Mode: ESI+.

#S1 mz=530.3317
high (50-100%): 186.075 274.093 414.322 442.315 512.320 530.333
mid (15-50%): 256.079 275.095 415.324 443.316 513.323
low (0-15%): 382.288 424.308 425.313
Tentative composition C27H48NO9+. (p = 0.54). It comes off at 7.0 min.
Peak formulas, by exact mass: 186.075 C8H12NO4+; 256.079 C11H14NO6+; 274.093 C11H16NO7+; 414.322 C23H44NO5+ (C4H4O4 lost); 424.308 C24H42NO5+ (C3H6O4 lost); 442.315 C24H44NO6+ (C3H4O3 lost); 512.320 C27H46NO8+ (H2O lost); 530.333 precursor

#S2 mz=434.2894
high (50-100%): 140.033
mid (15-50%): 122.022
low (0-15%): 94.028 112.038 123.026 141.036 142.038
Tentative formulas, best first: C22H44NO5S+ (score 0.09, explains 95%). It comes off at 6.7 min.

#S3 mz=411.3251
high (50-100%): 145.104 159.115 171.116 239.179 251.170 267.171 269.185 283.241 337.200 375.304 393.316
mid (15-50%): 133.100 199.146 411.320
Tentative composition C28H43O2+. Likely class: Steroids and steroid derivatives. (p = 0.82). It comes off at 8.6 min.
Peak formulas, by exact mass: 133.100 C10H13+; 159.115 C12H15+; 171.116 C13H15+; 199.146 C15H19+; 239.179 C18H23+ (C10H20O2 lost); 267.171 C19H23O+ (C9H20O lost); 283.241 C21H31+ (C7H12O2 lost); 375.304 C28H39+ (2 H2O lost); 393.316 C28H41O+ (H2O lost); 411.320 precursor

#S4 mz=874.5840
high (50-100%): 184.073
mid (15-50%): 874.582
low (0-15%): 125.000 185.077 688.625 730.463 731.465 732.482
Probably PC 42:8;O, C50H84NO9P, as [M+H]+. (p = 0.81). It comes off at 8.8 min.
Peak formulas, by exact mass: 184.073 C5H15NO4P+; 731.465 C42H68O8P+ (C8H17NO lost); 874.582 precursor

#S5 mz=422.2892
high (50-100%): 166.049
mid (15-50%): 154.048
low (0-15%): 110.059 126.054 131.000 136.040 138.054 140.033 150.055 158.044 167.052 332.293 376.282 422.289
Tentative composition C24H40NO5+. (p = 0.80). It comes off at 7.7 min.
Peak formulas, by exact mass: 110.059 C6H8NO+; 126.054 C6H8NO2+; 138.054 C7H8NO2+; 154.048 C7H8NO3+; 166.049 C8H8NO3+; 422.289 precursor

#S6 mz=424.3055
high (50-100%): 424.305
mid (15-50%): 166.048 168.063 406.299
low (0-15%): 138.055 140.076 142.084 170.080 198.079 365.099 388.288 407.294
Tentative composition C24H42NO5+. It comes off at 8.3 min.

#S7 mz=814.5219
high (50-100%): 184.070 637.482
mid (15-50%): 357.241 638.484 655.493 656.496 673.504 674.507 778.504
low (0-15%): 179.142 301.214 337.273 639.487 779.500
Tentative composition C43H77NO11P+. (p = 0.78). It comes off at 8.9 min.
Peak formulas, by exact mass: 179.142 C12H19O+; 301.214 C20H29O2+; 337.273 C21H37O3+; 673.504 C41H69O7+ (C2H8NO4P lost); 674.507 C37H73NO7P+ (C6H4O4 lost)

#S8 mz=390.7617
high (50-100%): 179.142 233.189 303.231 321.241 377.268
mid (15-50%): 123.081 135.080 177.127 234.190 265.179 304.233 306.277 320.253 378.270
Small ions: 123.081 C8H11O+. It comes off at 9.2 min.

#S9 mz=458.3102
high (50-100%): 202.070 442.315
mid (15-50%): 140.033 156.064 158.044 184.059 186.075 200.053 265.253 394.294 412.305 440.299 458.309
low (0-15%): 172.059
Tentative composition C24H44NO7+. (p = 0.87). It comes off at 6.9 min.
Peak formulas, by exact mass: 140.033 C6H6NO3+; 156.064 C7H10NO3+; 158.044 C6H8NO4+; 172.059 C7H10NO4+; 184.059 C8H10NO4+; 186.075 C8H12NO4+; 200.053 C8H10NO5+; 202.070 C8H12NO5+; 265.253 C18H33O+ (C6H11NO6 lost); 394.294 C23H40NO4+ (CH2O2 + H2O lost); 412.305 C23H42NO5+ (CH2O2 lost); 440.299 C24H42NO6+ (H2O lost); 458.309 precursor

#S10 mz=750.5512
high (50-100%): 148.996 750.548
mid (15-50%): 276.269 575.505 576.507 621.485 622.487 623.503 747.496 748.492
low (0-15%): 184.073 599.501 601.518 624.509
A weak lead: HexCer 35:2;O3, C41H77NO9, [M+Na]+. This ion alone may not settle the call. (p = 0.52). It comes off at 10.3 min.
Peak formulas, by exact mass: 276.269 C19H34N+; 575.505 C37H67O4+ (C4H10NNaO5 lost); 622.487 C33H68NO9+ (C8H9Na lost); 750.548 precursor

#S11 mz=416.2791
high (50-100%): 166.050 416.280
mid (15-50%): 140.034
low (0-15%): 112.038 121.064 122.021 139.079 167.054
Tentative composition C18H43NO7P+. This ion alone may not settle the call. It comes off at 7.4 min.

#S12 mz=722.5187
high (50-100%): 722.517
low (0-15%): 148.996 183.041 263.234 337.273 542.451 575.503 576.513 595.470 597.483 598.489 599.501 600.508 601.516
Probably HexCer 33:2;O3, C39H73NO9, as [M+Na]+. This ion alone may not settle the call. (p = 0.87). It comes off at 9.6 min.
Peak formulas, by exact mass: 542.451 C33H61NNaO3+ (C6H12O6 lost); 597.483 C37H66NaO4+ (C2H7NO5 lost); 599.501 C37H68NaO4+ (C2H5NO5 lost); 601.516 C37H70NaO4+ (C2H3NO5 lost); 722.517 precursor

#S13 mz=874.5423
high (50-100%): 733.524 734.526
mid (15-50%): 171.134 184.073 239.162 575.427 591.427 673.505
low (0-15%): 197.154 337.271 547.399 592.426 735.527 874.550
Tentative composition C43H82NNaO13P+. This ion alone may not settle the call. (p = 0.66). It comes off at 8.9 min.
Peak formulas, by exact mass: 197.154 C12H21O2+; 591.427 C35H59O7+

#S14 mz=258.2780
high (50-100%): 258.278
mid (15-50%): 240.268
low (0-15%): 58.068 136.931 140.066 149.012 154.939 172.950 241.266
C16H36NO+; most likely C16H35NO as [M+H]+. No structure assigned. It comes off at 6.8 min.

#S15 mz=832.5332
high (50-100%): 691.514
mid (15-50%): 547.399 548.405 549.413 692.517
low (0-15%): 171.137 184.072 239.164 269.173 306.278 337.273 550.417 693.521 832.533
Tentative composition C43H79NO12P+. (p = 0.56). It comes off at 8.7 min.
Peak formulas, by exact mass: 171.137 C10H19O2+; 239.164 C14H23O3+; 306.278 C20H36NO+; 337.273 C21H37O3+; 547.399 C33H55O6+; 548.405 C29H59NO6P+; 549.413 C33H57O6+; 691.514 C41H71O8+ (C2H8NO4P lost); 832.533 precursor
Structure candidates for C43H78NO12P [M+H]+, most likely first: PE(18:1(11Z)/6 keto-PGF1alpha), CCCCCCC=CCCCCCCCCCC(=O)OCC(COP(=O)(O)OCCN)OC(=O)CCCCC(=O)CC1C(O)CC(O)C1C=CC(O)CCCCC (15%); CCCCCCCCCCCCCCCCCC(=O)OCC(COP(=O)(O)OCCN)OC(=O)CCCC=CCC1C2CC(OO2)C1C=CC(CCCCC)OO (5%); something else (80%)

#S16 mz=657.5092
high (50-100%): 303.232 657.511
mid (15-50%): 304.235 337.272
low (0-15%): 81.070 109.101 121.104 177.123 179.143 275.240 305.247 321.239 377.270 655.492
Tentative composition C39H70NaO6+. This scan alone may not settle the call. (p = 0.59). It comes off at 10.5 min.
Peak formulas, by exact mass: 81.070 C6H9+; 109.101 C8H13+; 177.123 C10H18NaO+; 179.143 C12H19O+; 303.232 C20H31O2+; 305.247 C20H33O2+; 377.270 C23H37O4+; 657.511 precursor

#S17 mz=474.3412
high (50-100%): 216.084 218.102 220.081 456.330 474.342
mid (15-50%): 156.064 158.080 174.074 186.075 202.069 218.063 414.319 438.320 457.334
Tentative composition C25H48NO7+. (p = 0.55). It comes off at 7.2 min.
Peak formulas, by exact mass: 156.064 C7H10NO3+; 158.080 C7H12NO3+; 174.074 C7H12NO4+; 186.075 C8H12NO4+; 202.069 C8H12NO5+; 216.084 C9H14NO5+; 218.102 C9H16NO5+; 220.081 C8H14NO6+; 414.319 C23H44NO5+ (C2H4O2 lost); 438.320 C25H44NO5+ (2 H2O lost); 456.330 C25H46NO6+ (H2O lost); 474.342 precursor

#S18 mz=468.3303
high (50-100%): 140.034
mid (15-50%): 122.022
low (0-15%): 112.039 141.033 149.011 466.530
Small ions: 140.034 C6H6NO3+, 112.039 C5H6NO2+. It comes off at 7.3 min.

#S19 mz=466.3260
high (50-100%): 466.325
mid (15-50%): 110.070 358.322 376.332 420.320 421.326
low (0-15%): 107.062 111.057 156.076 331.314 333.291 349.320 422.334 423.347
Tentative composition C23H49NO6P+. This scan alone may not settle the call. (p = 0.82). It comes off at 6.4 min.
Peak formulas, by exact mass: 420.320 C22H47NO4P+ (CH2O2 lost); 422.334 C22H49NO4P+ (CO2 lost); 466.325 precursor

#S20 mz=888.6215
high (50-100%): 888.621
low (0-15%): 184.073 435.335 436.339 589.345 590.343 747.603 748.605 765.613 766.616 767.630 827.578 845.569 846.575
Precursor loses C3H6 to 846.575, C2H8NO4P to 747.603. It comes off at 8.9 min.

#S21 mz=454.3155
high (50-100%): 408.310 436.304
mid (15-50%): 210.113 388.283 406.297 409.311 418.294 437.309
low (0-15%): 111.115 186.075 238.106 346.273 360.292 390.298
Tentative composition C25H44NO6+. (p = 0.80). It comes off at 7.4 min.
Peak formulas, by exact mass: 186.075 C8H12NO4+; 210.113 C11H16NO3+; 238.106 C12H16NO4+; 346.273 C22H36NO2+ (C3H8O4 lost); 360.292 C23H38NO2+ (C2H6O4 lost); 388.283 C24H38NO3+ (CH6O3 lost); 390.298 C24H40NO3+ (CH2O2 + H2O lost); 406.297 C24H40NO4+ (CH4O2 lost); 408.310 C24H42NO4+ (CH2O2 lost); 418.294 C25H40NO4+ (2 H2O lost); 436.304 C25H42NO5+ (H2O lost)

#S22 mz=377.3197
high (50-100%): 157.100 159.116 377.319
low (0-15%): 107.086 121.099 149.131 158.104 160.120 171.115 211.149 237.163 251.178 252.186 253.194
Tentative composition C28H41+. (p = 0.75). It comes off at 8.1 min.
Peak formulas, by exact mass: 107.086 C8H11+; 121.099 C9H13+; 149.131 C11H17+; 157.100 C12H13+; 159.116 C12H15+; 171.115 C13H15+; 211.149 C16H19+ (C12H22 lost); 237.163 C18H21+ (C10H20 lost); 251.178 C19H23+ (C9H18 lost); 253.194 C19H25+ (C9H16 lost); 377.319 precursor

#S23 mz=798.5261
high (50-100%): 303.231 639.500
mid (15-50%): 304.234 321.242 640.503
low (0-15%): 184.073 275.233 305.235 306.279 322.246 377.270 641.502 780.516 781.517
Tentative composition C43H77NO10P+. (p = 0.66). It comes off at 8.3 min.
Peak formulas, by exact mass: 184.073 C5H15NO4P+; 303.231 C20H31O2+; 306.279 C20H36NO+; 321.242 C20H33O3+; 640.503 C37H71NO5P+ (C6H6O5 lost); 780.516 C43H75NO9P+ (H2O lost)

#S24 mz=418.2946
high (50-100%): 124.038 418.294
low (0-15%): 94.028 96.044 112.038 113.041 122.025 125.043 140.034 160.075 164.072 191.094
Tentative formulas, best first: C22H44NO4S+ (score 0.32, explains 100%). It comes off at 7.1 min.

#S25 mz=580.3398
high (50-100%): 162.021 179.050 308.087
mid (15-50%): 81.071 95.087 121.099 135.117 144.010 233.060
Tentatively CC(C)=CCCC(C)=CCCC(C)=CCCC(C)=CCSCC(NC(=O)CCC(N)C(=O)O)C(=O)NCC(=O)O or a related isomer (C30H49N3O6S, [M+H]+). Likely class: Carboxylic acids and derivatives. (p = 0.61). It comes off at 6.9 min.
Peak formulas, by exact mass: 81.071 C6H9+; 135.117 C10H15+; 144.010 C5H6NO2S+; 162.021 C5H8NO3S+
Structure candidates for C30H49N3O6S [M+H]+, most likely first: CC(C)=CCCC(C)=CCCC(C)=CCCC(C)=CCSCC(NC(=O)CCC(N)C(=O)O)C(=O)NCC(=O)O (61%); CC(C)=CCCC(C)=CCCC(C)=CCCC(C)=CCNC(CCC(=O)NC(CS)C(=O)NCC(=O)O)C(=O)O (9%); something else (30%)

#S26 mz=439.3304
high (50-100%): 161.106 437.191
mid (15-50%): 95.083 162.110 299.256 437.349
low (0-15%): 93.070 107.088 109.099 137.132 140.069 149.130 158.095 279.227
Small ions: 137.132 C10H17+, 93.070 C7H9+. It comes off at 6.7 min.

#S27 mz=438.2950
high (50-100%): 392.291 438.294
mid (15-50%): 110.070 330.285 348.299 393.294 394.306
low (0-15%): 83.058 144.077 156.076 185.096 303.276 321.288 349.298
Precursor loses CO2 to 394.306, CH2O2 to 392.291. Tentative formulas, best first: C23H40N3O5+ (score 0.49, explains 83%). It comes off at 5.8 min.

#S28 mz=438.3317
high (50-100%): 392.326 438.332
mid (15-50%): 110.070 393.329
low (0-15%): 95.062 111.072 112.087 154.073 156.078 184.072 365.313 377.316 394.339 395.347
Tentative composition C24H44N3O4+. Likely class: Carboxylic acids and derivatives. (p = 0.65). It comes off at 6.4 min.
Peak formulas, by exact mass: 110.070 C5H8N3+; 377.316 C23H41N2O2+ (CH3NO2 lost); 392.326 C23H42N3O2+ (CH2O2 lost); 394.339 C23H44N3O2+ (CO2 lost); 438.332 precursor
Structure candidates for C24H43N3O4 [M+H]+, most likely first: CCCCCCCCCCCCCCCCC(O)C(=O)NC(Cc1cnc[nH]1)C(=O)O (in silico) (15%); something else (85%)

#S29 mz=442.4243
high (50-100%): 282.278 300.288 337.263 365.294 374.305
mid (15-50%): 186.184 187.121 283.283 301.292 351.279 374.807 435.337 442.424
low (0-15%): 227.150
No confident match or formula. It comes off at 8.9 min.

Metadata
Source given for the study: food metagenome
Acquired on: maXis
Extract: ethanol-water
Method: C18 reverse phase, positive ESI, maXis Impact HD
Material: food
Data set: GFOP - Food - Plate1-26;28
Repository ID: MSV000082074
